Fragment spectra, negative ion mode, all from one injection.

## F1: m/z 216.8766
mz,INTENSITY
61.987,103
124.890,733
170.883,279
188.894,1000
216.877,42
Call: Likely inorganic or metal-containing ion. Retention time: 734 s. CE 30.

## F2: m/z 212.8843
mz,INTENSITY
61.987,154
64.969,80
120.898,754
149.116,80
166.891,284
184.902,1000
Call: Likely inorganic or metal-containing ion. Retention time: 731 s. CE 30.

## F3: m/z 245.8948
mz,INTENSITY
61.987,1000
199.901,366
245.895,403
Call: Likely inorganic or metal-containing ion. A better scan would help confirm this. Retention time: 733 s. CE 30.

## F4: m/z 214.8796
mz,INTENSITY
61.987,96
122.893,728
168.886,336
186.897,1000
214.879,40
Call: Likely inorganic or metal-containing ion. Retention time: 733 s. CE 30.

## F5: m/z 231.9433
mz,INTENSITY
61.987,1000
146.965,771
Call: Likely inorganic or metal-containing ion. Retention time: 733 s. CE 30.

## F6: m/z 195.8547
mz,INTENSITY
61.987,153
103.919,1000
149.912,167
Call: Likely inorganic or metal-containing ion. The spectrum may be mixed. Retention time: 732 s. CE 30.

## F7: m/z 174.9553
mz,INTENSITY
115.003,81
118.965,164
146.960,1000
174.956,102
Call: Likely inorganic or metal-containing ion. Retention time: 732 s. CE 30.

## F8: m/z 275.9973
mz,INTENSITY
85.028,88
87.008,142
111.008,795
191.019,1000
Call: Fragments with one fitting formula: 111.008 C5H3O3-, 87.008 C3H3O3-. Retention time: 732 s. CE 30.

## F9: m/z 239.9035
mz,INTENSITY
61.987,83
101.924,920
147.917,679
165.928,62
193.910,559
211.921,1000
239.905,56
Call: Likely inorganic or metal-containing ion. Retention time: 732 s. CE 30.

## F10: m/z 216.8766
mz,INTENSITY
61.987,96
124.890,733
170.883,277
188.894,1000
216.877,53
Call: Likely inorganic or metal-containing ion. Retention time: 730 s. CE 30.

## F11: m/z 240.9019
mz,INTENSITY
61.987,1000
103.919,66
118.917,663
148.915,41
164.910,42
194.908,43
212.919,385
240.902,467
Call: Likely inorganic or metal-containing ion. Retention time: 731 s. CE 30.

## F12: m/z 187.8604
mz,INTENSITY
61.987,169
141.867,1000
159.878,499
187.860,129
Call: Likely inorganic or metal-containing ion. Retention time: 733 s. CE 30.

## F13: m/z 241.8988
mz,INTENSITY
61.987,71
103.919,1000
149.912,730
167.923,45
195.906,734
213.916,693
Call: Likely inorganic or metal-containing ion. Retention time: 732 s. CE 30.

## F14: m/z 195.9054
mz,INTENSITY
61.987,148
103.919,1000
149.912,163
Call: Likely inorganic or metal-containing ion. Retention time: 730 s. CE 30.

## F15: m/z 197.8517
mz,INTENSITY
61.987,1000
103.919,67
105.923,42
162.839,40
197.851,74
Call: Likely inorganic or metal-containing ion. Retention time: 730 s. CE 30.

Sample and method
Organism or sample type: Arabidopsis thaliana
Instrument: Thermo Q Exactive HF hybrid Orbitrap
Preparation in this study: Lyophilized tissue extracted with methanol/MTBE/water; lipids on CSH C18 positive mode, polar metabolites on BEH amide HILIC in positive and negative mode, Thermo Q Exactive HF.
Material: plant tissue
Method: HILIC amide, negative mode
Study: Arabidopsis Nit1 knockout metabolomics
Accession: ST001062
